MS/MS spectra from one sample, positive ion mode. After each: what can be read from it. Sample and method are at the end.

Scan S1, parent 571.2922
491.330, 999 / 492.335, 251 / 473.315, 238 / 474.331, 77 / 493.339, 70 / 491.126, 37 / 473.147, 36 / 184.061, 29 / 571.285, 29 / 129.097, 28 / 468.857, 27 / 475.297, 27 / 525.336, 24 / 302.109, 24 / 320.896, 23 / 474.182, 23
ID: Best ion formula, uncertain: C27H48NaO9S+. This scan alone may not settle the call. Estimated probability 0.78. Retention 268 s.
Assigned peaks: 491.330 C27H48NaO6+ loss of SO3; 571.285 precursor
Candidates for C27H48O9S [M+Na]+, with the chance of each: 5beta-scymnol sulfate, CC(CCC(O)C(CO)COS(=O)(=O)O)C1CCC2C3C(O)CC4CC(O)CCC4(C)C3CC(O)C12C, p=15%; CC(CO)CCCC(C)C1C(O)C(OS(=O)(=O)O)C2C3CC(O)C4(O)CC(O)CCC4(C)C3CCC12C, p=3%; other, p=82%

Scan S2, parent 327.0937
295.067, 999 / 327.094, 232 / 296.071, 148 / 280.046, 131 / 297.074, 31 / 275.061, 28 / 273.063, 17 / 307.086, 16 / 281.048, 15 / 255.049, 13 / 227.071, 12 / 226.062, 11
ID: Likely formula C15H13F3N2O3 ([M+H]+, ion C15H14F3N2O3+). Estimated probability 0.74. Retention 342 s.
Assigned peaks: 295.067 C14H10F3N2O2+ loss of CH4O; 327.094 precursor
Candidates for C15H13F3N2O3 [M+H]+, with the chance of each: COC(=O)c1cccnc1Nc1ccc(OC)c(C(F)(F)F)c1, p=46%; other, p=54%

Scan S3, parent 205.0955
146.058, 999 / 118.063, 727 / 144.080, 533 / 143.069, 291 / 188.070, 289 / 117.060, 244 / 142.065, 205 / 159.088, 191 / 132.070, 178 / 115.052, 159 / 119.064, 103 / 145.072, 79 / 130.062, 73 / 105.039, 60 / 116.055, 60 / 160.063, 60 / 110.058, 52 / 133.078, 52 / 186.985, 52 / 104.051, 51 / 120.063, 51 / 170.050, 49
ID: [M+H]+ of C11H12N2O2; best candidate, uncertain: Tryptophan, NC(Cc1c[nH]c2ccccc12)C(=O)O. Class: Indoles and derivatives. Estimated probability 0.69. Retention 38 s.
Assigned peaks: 110.058 C6H8NO+ loss of C5H5NO; 115.052 C9H7+ loss of C2H6N2O2; 118.063 C8H8N+ loss of C3H5NO2; 142.065 C10H8N+ loss of CH5NO2; 144.080 C10H10N+ loss of CH3NO2; 146.058 C9H8NO+ loss of C2H5NO; 188.070 C11H10NO2+ loss of NH3
Candidates for C11H12N2O2 [M+H]+, with the chance of each: Tryptophan, NC(Cc1c[nH]c2ccccc12)C(=O)O, p=69%; other, p=31%

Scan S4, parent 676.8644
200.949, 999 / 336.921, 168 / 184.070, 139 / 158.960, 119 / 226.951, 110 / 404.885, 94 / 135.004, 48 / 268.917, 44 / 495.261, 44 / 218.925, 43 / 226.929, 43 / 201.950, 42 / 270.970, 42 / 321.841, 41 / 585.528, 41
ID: Likely inorganic or metal-containing ion. Estimated probability 0.80. Retention 515 s.

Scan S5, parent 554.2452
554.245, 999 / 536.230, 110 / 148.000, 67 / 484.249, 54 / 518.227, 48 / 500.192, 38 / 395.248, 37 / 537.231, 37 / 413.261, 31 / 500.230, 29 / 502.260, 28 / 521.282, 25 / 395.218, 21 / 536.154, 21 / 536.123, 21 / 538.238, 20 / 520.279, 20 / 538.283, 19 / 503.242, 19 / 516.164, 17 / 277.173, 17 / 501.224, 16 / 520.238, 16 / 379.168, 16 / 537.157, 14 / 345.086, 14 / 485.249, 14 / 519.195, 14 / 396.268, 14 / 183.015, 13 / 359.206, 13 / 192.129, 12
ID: Best ion formula, uncertain: C29H36N3O8+. This scan alone may not settle the call. Estimated probability 0.73. Retention 261 s.
Assigned peaks: 277.173 C12H25N2O5+; 379.168 C27H23O2+; 395.248 C28H31N2+; 413.261 C28H33N2O+; 501.224 C26H33N2O8+ loss of C3H3N; 518.227 C29H32N3O6+ loss of 2 H2O; 554.245 precursor

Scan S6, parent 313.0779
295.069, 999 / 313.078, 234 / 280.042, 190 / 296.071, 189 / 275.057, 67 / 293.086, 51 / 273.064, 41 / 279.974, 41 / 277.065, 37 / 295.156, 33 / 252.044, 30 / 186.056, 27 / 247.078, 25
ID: Likely 5-Hydroxyflunixin, Cc1c(Nc2ncc(O)cc2C(=O)O)cccc1C(F)(F)F (C14H11F3N2O3, [M+H]+). Estimated probability 0.88. Retention 269 s.
Assigned peaks: 295.069 C14H10F3N2O2+ loss of H2O; 313.078 precursor
Candidates for C14H11F3N2O3 [M+H]+, with the chance of each: 5-Hydroxyflunixin, Cc1c(Nc2ncc(O)cc2C(=O)O)cccc1C(F)(F)F, p=88%; other, p=12%

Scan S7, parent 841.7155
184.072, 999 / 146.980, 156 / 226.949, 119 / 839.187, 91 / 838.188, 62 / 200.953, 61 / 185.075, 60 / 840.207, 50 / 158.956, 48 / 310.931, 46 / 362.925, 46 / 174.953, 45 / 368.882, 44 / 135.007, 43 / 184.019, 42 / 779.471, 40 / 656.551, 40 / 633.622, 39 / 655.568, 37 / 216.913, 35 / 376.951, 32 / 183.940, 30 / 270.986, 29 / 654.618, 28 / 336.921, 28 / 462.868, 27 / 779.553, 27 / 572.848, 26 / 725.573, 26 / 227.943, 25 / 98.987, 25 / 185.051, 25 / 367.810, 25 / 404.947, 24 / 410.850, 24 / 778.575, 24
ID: Likely the lipid SM 44:2;O2 (C49H97N2O6P, [M+H]+). Estimated probability 0.76. Retention 499 s.
Assigned peaks: 184.072 C5H15NO4P+

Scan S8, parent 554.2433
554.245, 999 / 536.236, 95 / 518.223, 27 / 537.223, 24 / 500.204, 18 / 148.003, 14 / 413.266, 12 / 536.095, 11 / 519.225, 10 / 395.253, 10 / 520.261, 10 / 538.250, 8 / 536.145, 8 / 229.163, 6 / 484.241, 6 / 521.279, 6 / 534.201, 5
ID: Best ion formula, uncertain: C29H36N3O8+. This scan alone may not settle the call. Estimated probability 0.73. Retention 257 s.
Assigned peaks: 395.253 C26H35O3+; 484.241 C26H34N3O6+ loss of C3H2O2; 500.204 C25H30N3O8+ loss of C4H6; 518.223 C29H32N3O6+ loss of 2 H2O; 536.236 C29H34N3O7+ loss of H2O; 537.223 C29H33N2O8+ loss of NH3; 554.245 precursor

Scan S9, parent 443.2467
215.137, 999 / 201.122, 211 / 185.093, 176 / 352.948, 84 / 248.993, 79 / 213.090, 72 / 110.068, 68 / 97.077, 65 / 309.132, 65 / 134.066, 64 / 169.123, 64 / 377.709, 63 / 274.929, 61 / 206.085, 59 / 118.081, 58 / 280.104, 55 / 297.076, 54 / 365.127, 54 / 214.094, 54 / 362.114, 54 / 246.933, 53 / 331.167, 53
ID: Likely formula C20H34N4O7 ([M+H]+, ion C20H35N4O7+). This scan alone may not settle the call. Estimated probability 0.80. Retention 147 s.
Assigned peaks: 97.077 C5H9N2+; 185.093 C8H13N2O3+; 201.122 C9H17N2O3+; 213.090 C14H13O2+; 215.137 C10H19N2O3+; 309.132 C16H21O6+; 331.167 C18H23N2O4+

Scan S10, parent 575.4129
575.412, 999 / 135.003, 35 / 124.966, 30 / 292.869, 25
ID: Best ion formula, uncertain: C30H60N2O6P+. This scan alone may not settle the call. Retention 410 s.

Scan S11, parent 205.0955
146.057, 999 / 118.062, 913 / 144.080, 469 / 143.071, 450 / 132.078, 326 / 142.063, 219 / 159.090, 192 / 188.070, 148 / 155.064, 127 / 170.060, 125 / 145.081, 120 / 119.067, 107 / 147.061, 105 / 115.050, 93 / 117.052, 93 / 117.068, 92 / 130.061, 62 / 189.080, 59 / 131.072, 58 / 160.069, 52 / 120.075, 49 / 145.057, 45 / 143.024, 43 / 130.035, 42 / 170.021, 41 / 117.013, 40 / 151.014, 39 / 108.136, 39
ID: Ion formula C11H13N2O2+; adduct and structure open. This scan alone may not settle the call. Much of the strong signal is not assigned to this ion. Retention 40 s.

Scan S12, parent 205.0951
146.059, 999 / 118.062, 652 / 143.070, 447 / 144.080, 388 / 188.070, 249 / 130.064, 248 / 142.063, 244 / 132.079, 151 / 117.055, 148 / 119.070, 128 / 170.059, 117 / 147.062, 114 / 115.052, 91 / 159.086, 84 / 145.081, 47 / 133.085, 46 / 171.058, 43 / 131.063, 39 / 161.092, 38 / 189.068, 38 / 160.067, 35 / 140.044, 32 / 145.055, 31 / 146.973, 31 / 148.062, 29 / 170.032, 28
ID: Likely Tryptophan, NC(Cc1c[nH]c2ccccc12)C(=O)O (C11H12N2O2, [M+H]+). Class: Indoles and derivatives. Estimated probability 0.71. Retention 42 s.
Assigned peaks: 115.052 C9H7+ loss of C2H6N2O2; 130.064 C9H8N+ indolylmethyl (quinolinium); 132.079 C9H10N+ (*Cc1c[nH]c2ccccc12); 142.063 C10H8N+ loss of CH5NO2; 144.080 C10H10N+ loss of CH3NO2; 146.059 C9H8NO+ loss of C2H5NO; 170.059 C11H8NO+ loss of H2O + NH3; 188.070 C11H10NO2+ loss of NH3
Candidates for C11H12N2O2 [M+H]+, with the chance of each: Tryptophan, NC(Cc1c[nH]c2ccccc12)C(=O)O, p=71%; other, p=29%

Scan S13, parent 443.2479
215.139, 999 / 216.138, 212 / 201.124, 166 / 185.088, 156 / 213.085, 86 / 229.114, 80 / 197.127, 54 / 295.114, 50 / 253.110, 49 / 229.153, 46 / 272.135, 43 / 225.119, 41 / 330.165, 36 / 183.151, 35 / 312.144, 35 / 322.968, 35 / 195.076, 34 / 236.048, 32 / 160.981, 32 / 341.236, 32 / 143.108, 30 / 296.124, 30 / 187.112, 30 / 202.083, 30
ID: Likely formula C20H34N4O7 ([M+H]+, ion C20H35N4O7+). Estimated probability 0.80. Retention 148 s.
Assigned peaks: 197.127 C10H17N2O2+; 201.124 C9H17N2O3+; 213.085 C9H13N2O4+; 215.139 C10H19N2O3+; 216.138 C14H18NO+; 225.119 C6H17N4O5+; 229.114 C5H17N4O6+; 229.153 C11H21N2O3+; 253.110 C7H17N4O6+; 295.114 C15H19O6+

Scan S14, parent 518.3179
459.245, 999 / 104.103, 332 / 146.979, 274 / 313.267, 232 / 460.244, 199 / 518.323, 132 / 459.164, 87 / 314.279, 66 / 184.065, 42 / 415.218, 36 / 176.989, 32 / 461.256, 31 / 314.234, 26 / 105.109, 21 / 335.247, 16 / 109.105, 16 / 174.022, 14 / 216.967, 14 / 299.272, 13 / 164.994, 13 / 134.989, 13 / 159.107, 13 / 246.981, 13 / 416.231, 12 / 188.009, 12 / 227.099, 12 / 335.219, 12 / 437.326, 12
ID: Tentatively the lipid LPC 16:0 (C24H50NO7P, [M+Na]+). Estimated probability 0.59. Retention 352 s.
Assigned peaks: 459.245 C21H41NaO7P+ loss of C3H9N; 460.244 C20H40NNaO7P+ loss of C4H10; 518.323 precursor

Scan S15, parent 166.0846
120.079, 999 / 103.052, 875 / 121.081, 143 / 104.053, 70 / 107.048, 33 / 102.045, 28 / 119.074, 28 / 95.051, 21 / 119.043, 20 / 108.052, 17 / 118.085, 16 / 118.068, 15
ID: Best ion formula, uncertain: C9H12NO2+. This scan alone may not settle the call. Much of the strong signal is not assigned to this ion. Retention 19 s.

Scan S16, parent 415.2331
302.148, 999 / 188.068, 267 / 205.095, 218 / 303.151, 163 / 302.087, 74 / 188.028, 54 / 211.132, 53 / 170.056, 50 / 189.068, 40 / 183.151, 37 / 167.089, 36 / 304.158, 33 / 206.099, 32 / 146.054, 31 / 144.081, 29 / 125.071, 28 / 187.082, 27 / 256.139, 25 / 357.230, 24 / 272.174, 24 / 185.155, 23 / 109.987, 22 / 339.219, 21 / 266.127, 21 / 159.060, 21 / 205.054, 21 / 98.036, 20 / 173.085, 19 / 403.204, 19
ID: Tentatively CCC(C)C(N)C(=O)N1CCCC1C(=O)NC(Cc1c[nH]c2ccccc12)C(=O)O or a related isomer (C22H30N4O4, [M+H]+). Class: Carboxylic acids and derivatives. Estimated probability 0.52. Retention 196 s.
Assigned peaks: 188.068 C11H10NO2+; 205.095 C11H13N2O2+; 211.132 C12H19O3+; 302.148 C16H20N3O3+
Candidates for C22H30N4O4 [M+H]+, with the chance of each: CCC(C)C(N)C(=O)N1CCCC1C(=O)NC(Cc1c[nH]c2ccccc12)C(=O)O, p=24%; CC(C)CC(N)C(=O)N1CCCC1C(=O)NC(Cc1c[nH]c2ccccc12)C(=O)O, p=16%; other, p=60%

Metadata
Source given for the study: animalia
Acquired on: maXis
Preparation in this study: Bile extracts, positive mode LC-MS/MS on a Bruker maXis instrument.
Material: bile
Method: positive mode LC-MS/MS, maXis
Title: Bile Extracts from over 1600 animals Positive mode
Tags: Bile Acids, Animals, Bile Salts
